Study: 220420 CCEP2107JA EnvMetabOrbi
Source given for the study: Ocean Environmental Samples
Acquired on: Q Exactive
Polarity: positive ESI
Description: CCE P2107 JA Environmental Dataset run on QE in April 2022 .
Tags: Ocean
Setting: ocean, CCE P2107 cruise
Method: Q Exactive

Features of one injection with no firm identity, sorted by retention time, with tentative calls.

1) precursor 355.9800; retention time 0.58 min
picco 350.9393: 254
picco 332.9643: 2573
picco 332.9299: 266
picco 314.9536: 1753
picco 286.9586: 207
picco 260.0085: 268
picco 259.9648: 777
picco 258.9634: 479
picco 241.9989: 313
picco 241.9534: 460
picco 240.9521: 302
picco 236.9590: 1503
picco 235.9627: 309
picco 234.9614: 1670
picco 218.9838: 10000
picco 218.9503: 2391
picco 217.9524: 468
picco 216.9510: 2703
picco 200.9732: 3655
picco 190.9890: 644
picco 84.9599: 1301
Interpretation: Reads as inorganic or metal-containing ion. Confidence 0.80.

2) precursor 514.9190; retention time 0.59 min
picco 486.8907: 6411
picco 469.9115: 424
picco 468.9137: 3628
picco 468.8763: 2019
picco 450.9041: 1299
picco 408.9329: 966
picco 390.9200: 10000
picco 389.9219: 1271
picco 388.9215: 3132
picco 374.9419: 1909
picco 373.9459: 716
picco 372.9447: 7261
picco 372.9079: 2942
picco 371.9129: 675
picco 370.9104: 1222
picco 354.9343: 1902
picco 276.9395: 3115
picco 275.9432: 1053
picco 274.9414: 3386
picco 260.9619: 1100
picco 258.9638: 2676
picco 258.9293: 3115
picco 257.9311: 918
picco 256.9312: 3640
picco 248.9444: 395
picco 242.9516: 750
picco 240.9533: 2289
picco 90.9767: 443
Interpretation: Reads as inorganic or metal-containing ion. Confidence 0.80.

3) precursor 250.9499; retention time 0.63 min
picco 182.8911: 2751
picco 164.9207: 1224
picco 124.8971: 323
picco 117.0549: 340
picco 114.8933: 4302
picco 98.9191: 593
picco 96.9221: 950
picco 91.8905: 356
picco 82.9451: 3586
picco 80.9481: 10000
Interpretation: Reads as inorganic or metal-containing ion. Confidence 0.80.

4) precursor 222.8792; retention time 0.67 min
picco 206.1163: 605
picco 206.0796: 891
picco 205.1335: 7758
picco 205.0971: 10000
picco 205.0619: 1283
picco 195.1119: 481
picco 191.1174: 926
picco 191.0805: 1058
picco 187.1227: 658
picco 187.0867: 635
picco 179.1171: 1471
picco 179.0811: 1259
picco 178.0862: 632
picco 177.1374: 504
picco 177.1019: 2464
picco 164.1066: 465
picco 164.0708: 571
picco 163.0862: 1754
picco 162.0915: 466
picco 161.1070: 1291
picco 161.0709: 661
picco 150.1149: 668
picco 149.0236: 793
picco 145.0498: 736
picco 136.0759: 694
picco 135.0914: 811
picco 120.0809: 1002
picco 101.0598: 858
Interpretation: No confident formula. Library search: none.

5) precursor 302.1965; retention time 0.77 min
picco 302.1970: 10000 (C15H28NO5+ precursor)
picco 267.0870: 191
picco 216.1158: 190
picco 202.1075: 5488 (C9H16NO4+)
picco 184.1700: 209
picco 162.0763: 1438 (C6H12NO4+)
picco 145.0497: 1156 (C6H9O4+)
picco 128.1071: 308
picco 123.1169: 2323 (C9H15+)
picco 102.0915: 7969 (C5H12NO+)
picco 95.0854: 162
picco 85.0651: 294
picco 84.0810: 488 (C5H10N+)
picco 81.0702: 614 (C6H9+)
Interpretation: Tentatively CC1(C)CC(OC(=O)CCC(=O)O)CC(C)(C)N1CCO or a related isomer (C15H27NO5, [M+H]+). Confidence 0.51.
Ranked candidates for C15H27NO5 [M+H]+: CC1(C)CC(O)CC(C)(C)N1CCOC(=O)CCC(=O)O 30%; CC1(C)CC(OC(=O)CCC(=O)O)CC(C)(C)N1CCO 30%; none of these 40%

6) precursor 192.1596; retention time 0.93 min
picco 192.1589: 10000 (C9H22NO3+ precursor)
picco 174.1490: 6155 (C9H20NO2+ loss of H2O)
picco 174.0902: 1637
picco 164.1065: 957
picco 164.0817: 2708
picco 164.0699: 855
picco 160.0972: 3551
picco 157.0502: 1037
picco 156.1384: 1684 (C9H18NO+ loss of 2 H2O)
picco 146.0961: 849
picco 142.0859: 804
picco 132.0652: 679
picco 128.0709: 1252
picco 127.0390: 782
picco 118.0862: 799 (C5H12NO2+ loss of C4H10O)
picco 116.1067: 920 (C6H14NO+ loss of C3H8O2)
picco 114.0546: 669
picco 104.0708: 2725 (C4H10NO2+ loss of C5H12O)
picco 102.0549: 899 (C4H8NO2+ loss of C5H14O)
picco 99.0441: 1713 (C5H7O2+ loss of C4H15NO)
picco 98.0965: 2188 (C6H12N+ loss of C3H10O3)
picco 98.0602: 2113 (C5H8NO+ loss of C4H14O2)
picco 97.0646: 770 (C6H9O+ loss of C3H13NO2)
picco 91.0543: 1151 (C7H7+)
picco 88.0758: 677 (C4H10NO+)
picco 86.0601: 1524 (C4H8NO+)
picco 85.0287: 1562 (C4H5O2+)
picco 84.0446: 1109 (C4H6NO+)
Interpretation: Ion C9H22NO3+, likely [M+H]+ of C9H21NO3; structure open. Confidence 0.88.
Ranked candidates for C9H21NO3 [M+H]+: Triisopropanolamine, CC(O)CN(CC(C)O)CC(C)O 12%; none of these 88%

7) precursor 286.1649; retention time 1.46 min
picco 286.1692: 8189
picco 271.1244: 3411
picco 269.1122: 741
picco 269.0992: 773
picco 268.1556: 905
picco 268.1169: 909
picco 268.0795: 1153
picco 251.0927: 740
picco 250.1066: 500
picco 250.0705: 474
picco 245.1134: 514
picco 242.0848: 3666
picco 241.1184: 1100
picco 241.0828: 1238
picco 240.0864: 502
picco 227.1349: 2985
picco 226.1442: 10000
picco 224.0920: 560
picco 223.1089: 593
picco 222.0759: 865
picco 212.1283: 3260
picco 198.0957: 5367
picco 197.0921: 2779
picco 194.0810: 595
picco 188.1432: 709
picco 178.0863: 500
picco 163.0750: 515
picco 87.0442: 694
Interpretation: Ion formula probably C14H24NO5+.

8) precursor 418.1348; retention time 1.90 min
picco 401.1041: 3508
picco 383.1353: 2751
picco 383.0944: 10000
picco 365.1242: 5649
picco 365.0869: 9609 (C17H17O9+ loss of 2 H2O + NH3)
picco 355.1032: 3459 (C16H19O9+ loss of CH5NO2)
picco 347.1132: 4187
picco 347.0788: 3616
picco 337.1296: 3347
picco 337.0924: 9360 (C16H17O8+ loss of CH7NO3)
picco 319.1183: 4629
picco 319.0813: 6211 (C16H15O7+ loss of CH9NO4)
picco 309.0967: 3613 (C15H17O7+)
picco 301.1075: 3469
picco 301.0707: 2030 (C16H13O6+)
picco 291.0867: 3789 (C15H15O6+)
picco 277.0718: 1740 (C14H13O6+)
picco 275.0926: 2273 (C15H15O5+)
picco 273.1124: 2242 (C16H17O4+)
picco 273.0763: 3665 (C15H13O5+)
picco 259.0962: 2155 (C15H15O4+)
picco 249.0766: 2203 (C13H13O5+)
picco 247.0967: 2113 (C14H15O4+)
picco 245.0815: 2214 (C14H13O4+)
picco 231.0653: 1925
picco 229.0876: 2496
picco 217.0861: 1699 (C13H13O3+)
picco 201.0913: 2202 (C13H13O2+)
Interpretation: Ion formula probably C17H24NO11+. Confidence 0.85.

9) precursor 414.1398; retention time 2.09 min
picco 414.1382: 3997 (C18H24NO10+ precursor)
picco 397.1124: 5781 (C18H21O10+ loss of NH3)
picco 396.1263: 1355
picco 379.1364: 1886
picco 379.1014: 10000
picco 361.1299: 3367
picco 361.0922: 4900 (C18H17O8+ loss of 2 H2O + NH3)
picco 351.1112: 2917
picco 343.1183: 1925
picco 343.0822: 1298 (C18H15O7+ loss of H9NO3)
picco 333.1346: 1720
picco 333.0984: 4160
picco 315.1227: 1943
picco 315.0872: 2957 (C17H15O6+ loss of CH9NO4)
picco 305.1032: 1302 (C16H17O6+)
picco 287.1282: 1271 (C17H19O4+)
picco 287.0918: 2404 (C16H15O5+)
picco 271.0978: 1214
picco 269.0813: 1078 (C16H13O4+)
picco 259.0972: 1179 (C15H15O4+)
picco 197.0959: 1242 (C14H13O+)
picco 184.0738: 1261 (C9H12O4+•)
picco 173.0965: 1102 (C12H13O+)
picco 127.0390: 1190 (C6H7O3+)
picco 111.0441: 1808 (C6H7O2+)
picco 104.1071: 1143
picco 101.0599: 1281 (C5H9O2+)
picco 99.0442: 1104 (C5H7O2+)
Interpretation: Ion C18H24NO10+, likely [M+NH4]+ of C18H20O10; structure open. Confidence 0.88.

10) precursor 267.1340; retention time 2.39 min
picco 267.1343: 10000 (C13H19N2O4+ precursor)
picco 250.1075: 1486 (C13H16NO4+ loss of NH3)
picco 249.1604: 247
picco 249.1236: 3647 (C13H17N2O3+ loss of H2O)
picco 249.0877: 840
picco 235.1080: 970 (C12H15N2O3+ loss of CH4O)
picco 232.0965: 446 (C13H14NO3+ loss of H2O + NH3)
picco 231.1141: 1155
picco 222.1128: 479 (C12H16NO3+ loss of CH3NO)
picco 221.1295: 842 (C12H17N2O2+ loss of CH2O2)
picco 221.0927: 386 (C11H13N2O3+ loss of C2H6O)
picco 208.0970: 282 (C11H14NO3+ loss of C2H5NO)
picco 207.1152: 374
picco 207.0787: 526
picco 205.1342: 390 (C12H17N2O+ loss of CH2O3)
picco 204.1023: 550 (C12H14NO2+ loss of CH5NO2)
picco 203.1215: 264
picco 179.0821: 389 (C9H11N2O2+ loss of C4H8O2)
picco 176.1073: 255 (C11H14NO+ loss of C2H5NO3)
picco 168.0857: 350
picco 167.0817: 417 (C8H11N2O2+)
picco 161.0959: 231 (C11H13O+)
picco 138.0914: 361 (C8H12NO+)
picco 136.0759: 235 (C8H10NO+)
picco 133.1016: 239 (C10H13+)
picco 124.0759: 411 (C7H10NO+)
picco 110.0602: 261 (C6H8NO+)
picco 93.0701: 318 (C7H9+)
Interpretation: Ion C13H19N2O4+, likely [M+H]+ of C13H18N2O4; structure open. Confidence 0.75.

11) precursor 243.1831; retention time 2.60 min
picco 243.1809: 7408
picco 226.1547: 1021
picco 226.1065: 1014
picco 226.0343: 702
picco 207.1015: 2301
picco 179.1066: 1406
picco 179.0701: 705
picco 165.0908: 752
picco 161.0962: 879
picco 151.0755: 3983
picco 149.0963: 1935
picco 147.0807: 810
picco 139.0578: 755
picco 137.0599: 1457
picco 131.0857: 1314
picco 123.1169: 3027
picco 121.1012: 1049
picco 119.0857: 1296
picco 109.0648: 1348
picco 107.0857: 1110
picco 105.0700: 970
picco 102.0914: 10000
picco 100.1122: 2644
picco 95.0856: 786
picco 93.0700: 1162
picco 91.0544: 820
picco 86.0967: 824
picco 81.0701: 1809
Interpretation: Small ions: 123.1169 C9H15+, 121.1012 C9H13+, 119.0857 C9H11+, 107.0857 C8H11+, 105.0700 C8H9+, 102.0914 C5H12NO+, 100.1122 C6H14N+, 95.0856 C7H11+, 93.0700 C7H9+, 91.0544 C7H7+, 86.0967 C5H12N+, 81.0701 C6H9+. No confident formula. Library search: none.

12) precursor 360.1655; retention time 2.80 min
picco 343.1383: 3325 (C16H23O8+ loss of NH3)
picco 343.1026: 4966
picco 342.1487: 2055
picco 325.1286: 8483 (C16H21O7+ loss of H2O + NH3)
picco 325.0920: 10000
picco 307.1178: 8027 (C16H19O6+ loss of 2 H2O + NH3)
picco 307.0814: 6442
picco 297.0972: 5614 (C14H17O7+ loss of C2H9NO)
picco 289.1073: 5272 (C16H17O5+ loss of H9NO3)
picco 289.0713: 2027
picco 279.1226: 5256 (C15H19O5+ loss of CH7NO3)
picco 279.0865: 6950 (C14H15O6+ loss of C2H11NO2)
picco 265.1071: 2039 (C14H17O5+ loss of C2H9NO3)
picco 261.1124: 5904 (C15H17O4+ loss of CH9NO4)
picco 261.0762: 4208 (C14H13O5+ loss of C2H13NO3)
picco 251.0907: 3330 (C13H15O5+)
picco 247.0966: 2029 (C14H15O4+)
picco 243.1021: 2913 (C15H15O3+)
picco 233.1172: 2781 (C14H17O3+)
picco 233.0813: 3780 (C13H13O4+)
picco 219.1019: 2628 (C13H15O3+)
picco 217.0858: 2281 (C13H13O3+)
picco 215.1066: 2614 (C14H15O2+)
picco 205.0860: 2563
picco 191.0704: 2062 (C11H11O3+)
picco 189.0912: 2934 (C12H13O2+)
picco 131.0704: 2100 (C6H11O3+)
picco 87.0443: 9234 (C4H7O2+)
Interpretation: Ion C16H26NO8+, likely [M+NH4]+ of C16H22O8; structure open. Confidence 0.98.

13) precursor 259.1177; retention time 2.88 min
picco 242.1383: 847
picco 241.1078: 1968 (C12H17O5+ loss of H2O)
picco 223.0970: 839 (C12H15O4+ loss of 2 H2O)
picco 214.1434: 575
picco 209.1650: 718
picco 199.0965: 1791 (C10H15O4+ loss of C2H4O2)
picco 185.0806: 837 (C9H13O4+ loss of C3H6O2)
picco 181.0860: 704 (C10H13O3+ loss of C2H6O3)
picco 177.0915: 476 (C11H13O2+ loss of CH6O4)
picco 167.0705: 10000 (C9H11O3+ loss of C3H8O3)
picco 163.0756: 468 (C10H11O2+ loss of C2H8O4)
picco 149.0600: 1293 (C9H9O2+)
picco 139.0755: 2581 (C8H11O2+)
picco 135.0804: 446 (C9H11O+)
picco 128.0708: 694
picco 125.0598: 2976 (C7H9O2+)
picco 123.0442: 2462 (C7H7O2+)
picco 121.0649: 2213 (C8H9O+)
picco 114.0915: 6440
picco 111.0441: 693 (C6H7O2+)
picco 107.0493: 2333 (C7H7O+)
picco 103.0391: 603 (C4H7O3+)
picco 100.1122: 2910
picco 97.0649: 651 (C6H9O+)
picco 95.0492: 757 (C6H7O+)
picco 93.0700: 1904 (C7H9+)
picco 83.0493: 425 (C5H7O+)
picco 79.0545: 796 (C6H7+)
Interpretation: Ion C12H19O6+, likely [M+H]+ of C12H18O6; structure open. Confidence 0.83.

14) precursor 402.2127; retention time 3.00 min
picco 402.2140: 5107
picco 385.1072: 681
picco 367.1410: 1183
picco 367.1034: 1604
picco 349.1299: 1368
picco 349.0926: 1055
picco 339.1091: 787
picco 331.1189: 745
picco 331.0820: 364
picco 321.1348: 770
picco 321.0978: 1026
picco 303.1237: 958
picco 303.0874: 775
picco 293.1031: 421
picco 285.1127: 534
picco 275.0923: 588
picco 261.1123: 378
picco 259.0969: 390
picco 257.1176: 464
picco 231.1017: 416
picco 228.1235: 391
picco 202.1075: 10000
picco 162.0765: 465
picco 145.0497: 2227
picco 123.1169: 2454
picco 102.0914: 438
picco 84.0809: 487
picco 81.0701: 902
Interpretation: Small ions: 145.0497 C6H9O4+, 123.1169 C9H15+, 81.0701 C6H9+. Formula candidates: C19H32NO8+, score 0.22. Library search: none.

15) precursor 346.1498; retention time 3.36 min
picco 329.1221: 4243
picco 311.1496: 1782
picco 311.1139: 10000
picco 311.0771: 1477
picco 293.1390: 2690
picco 293.1030: 7077 (C15H17O6+ loss of 2 H2O + NH3)
picco 283.1186: 4259 (C14H19O6+ loss of CH5NO2)
picco 283.0828: 1185
picco 275.1286: 1419
picco 275.0926: 2508 (C15H15O5+ loss of H9NO3)
picco 269.1034: 1181
picco 265.1082: 6551 (C14H17O5+ loss of CH7NO3)
picco 251.0917: 2396 (C13H15O5+ loss of C2H9NO3)
picco 247.1337: 1400
picco 247.0970: 4034 (C14H15O4+ loss of CH9NO4)
picco 237.1123: 1720 (C13H17O4+)
picco 233.0814: 1763 (C13H13O4+)
picco 223.0961: 1211 (C12H15O4+)
picco 221.1171: 1254 (C13H17O3+)
picco 219.1020: 3256 (C13H15O3+)
picco 205.0860: 2636 (C12H13O3+)
picco 203.1067: 1664 (C13H15O2+)
picco 201.0914: 1414 (C13H13O2+)
picco 191.1068: 1692 (C12H15O2+)
picco 177.0911: 1966 (C11H13O2+)
picco 165.0911: 1117 (C10H13O2+)
picco 161.0964: 1304 (C11H13O+)
picco 135.0805: 1295 (C9H11O+)
Interpretation: Ion C15H24NO8+, likely [M+NH4]+ of C15H20O8; structure open. Confidence 0.99.

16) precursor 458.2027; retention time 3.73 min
picco 441.1381: 3789
picco 423.1715: 3257
picco 423.1228: 10000
picco 405.1560: 5742 (C21H25O8+ loss of 2 H2O + NH3)
picco 405.1172: 7969
picco 395.1335: 4897 (C19H23O9+ loss of C2H9NO)
picco 387.1450: 4006 (C21H23O7+ loss of H9NO3)
picco 387.1062: 3821
picco 377.1617: 2612
picco 377.1234: 7432 (C19H21O8+ loss of C2H11NO2)
picco 363.1055: 2338
picco 359.1497: 4841 (C20H23O6+ loss of CH9NO4)
picco 359.1121: 6050 (C19H19O7+ loss of C2H13NO3)
picco 349.1284: 2361 (C18H21O7+)
picco 345.0982: 2405 (C18H17O7+)
picco 341.1390: 2830 (C20H21O5+)
picco 341.1016: 2225 (C19H17O6+)
picco 331.1178: 3889 (C18H19O6+)
picco 317.1022: 2349
picco 315.1225: 2089 (C18H19O5+)
picco 313.1439: 2267 (C19H21O4+)
picco 313.1073: 2949 (C18H17O5+)
picco 299.1279: 2153 (C18H19O4+)
picco 289.1075: 2245
picco 285.1122: 2500
picco 271.0968: 2373
picco 269.1173: 2125
picco 243.1020: 2319 (C15H15O3+)
Interpretation: Ion C21H32NO10+, likely [M+NH4]+ of C21H28O10; structure open. Confidence 0.98.

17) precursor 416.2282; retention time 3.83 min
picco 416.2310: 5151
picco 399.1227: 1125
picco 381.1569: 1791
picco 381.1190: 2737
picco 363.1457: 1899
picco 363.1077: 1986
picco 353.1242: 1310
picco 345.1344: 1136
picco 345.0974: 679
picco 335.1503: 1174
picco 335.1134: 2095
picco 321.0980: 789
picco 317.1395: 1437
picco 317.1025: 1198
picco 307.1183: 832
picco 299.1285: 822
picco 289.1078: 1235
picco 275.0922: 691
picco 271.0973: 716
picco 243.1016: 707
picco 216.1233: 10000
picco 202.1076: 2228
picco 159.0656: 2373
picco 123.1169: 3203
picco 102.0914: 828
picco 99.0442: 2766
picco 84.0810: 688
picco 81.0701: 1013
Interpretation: Small ions: 159.0656 C7H11O4+, 123.1169 C9H15+, 102.0914 C5H12NO+, 99.0442 C5H7O2+, 84.0810 C5H10N+, 81.0701 C6H9+. Formula candidates: C20H34NO8+, score 0.23. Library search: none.

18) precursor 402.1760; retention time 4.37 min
picco 385.1505: 3926 (C18H25O9+ loss of NH3)
picco 367.1773: 1920
picco 367.1406: 10000
picco 367.1022: 2405
picco 349.1664: 2739
picco 349.1296: 8125
picco 339.1455: 4033
picco 339.1083: 2102 (C16H19O8+ loss of C2H9NO)
picco 335.1142: 2128
picco 331.1555: 2097
picco 331.1189: 3989 (C18H19O6+ loss of H9NO3)
picco 325.1298: 1908
picco 321.1348: 6426
picco 321.0978: 2069 (C16H17O7+ loss of C2H11NO2)
picco 307.1193: 3506
picco 303.1601: 2014
picco 303.1239: 5596 (C17H19O5+ loss of CH9NO4)
picco 293.1398: 1766
picco 289.1082: 2920 (C16H17O5+)
picco 285.1133: 2177 (C17H17O4+)
picco 275.1289: 3696 (C16H19O4+)
picco 261.1132: 2891 (C15H17O4+)
picco 259.1340: 1995 (C16H19O3+)
picco 257.1174: 2494 (C16H17O3+)
picco 243.1017: 2325 (C15H15O3+)
picco 233.1175: 2073 (C14H17O3+)
picco 229.1222: 1953 (C15H17O2+)
picco 215.1072: 2200 (C14H15O2+)
Interpretation: Ion C18H28NO9+, likely [M+NH4]+ of C18H24O9; structure open. Confidence 0.98.

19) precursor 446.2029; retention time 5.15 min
picco 411.1692: 8413
picco 397.1525: 3345
picco 393.1537: 10000 (C20H25O8+ loss of 2 H2O + NH3)
picco 379.1389: 4431 (C19H23O8+ loss of CH9NO2)
picco 375.1429: 5376
picco 365.1598: 7109 (C19H25O7+ loss of CH7NO3)
picco 365.1224: 3987 (C18H21O8+ loss of C2H11NO2)
picco 361.1281: 3794 (C19H21O7+ loss of CH11NO3)
picco 351.1443: 4629 (C18H23O7+ loss of C2H9NO3)
picco 351.1074: 3086 (C17H19O8+ loss of C3H13NO2)
picco 347.1493: 6812 (C19H23O6+ loss of CH9NO4)
picco 333.1333: 5181 (C18H21O6+)
picco 329.1382: 3396 (C19H21O5+)
picco 319.1539: 3154 (C18H23O5+)
picco 319.1178: 3071 (C17H19O6+)
picco 315.1228: 3091 (C18H19O5+)
picco 305.1384: 4270 (C17H21O5+)
picco 301.1437: 3389 (C18H21O4+)
picco 291.1230: 2766
picco 287.1277: 3906 (C17H19O4+)
picco 245.1179: 2732 (C15H17O3+)
picco 167.0707: 3767 (C9H11O3+)
picco 151.0756: 2764 (C9H11O2+)
picco 135.0806: 3157 (C9H11O+)
picco 117.0548: 2898 (C5H9O3+)
picco 109.0650: 3198 (C7H9O+)
picco 95.0492: 2881 (C6H7O+)
picco 89.0597: 4197 (C4H9O2+)
Interpretation: Ion C20H32NO10+, likely [M+NH4]+ of C20H28O10; structure open. Confidence 0.88.
